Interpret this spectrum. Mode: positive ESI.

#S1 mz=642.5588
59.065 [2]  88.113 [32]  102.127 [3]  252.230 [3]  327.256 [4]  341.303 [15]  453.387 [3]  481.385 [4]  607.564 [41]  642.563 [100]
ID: Small ions: 102.127 C6H16N+, 88.113 C5H14N+. Retention 1065 s.

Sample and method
Run type: pooled QC
Method: positive mode
Title: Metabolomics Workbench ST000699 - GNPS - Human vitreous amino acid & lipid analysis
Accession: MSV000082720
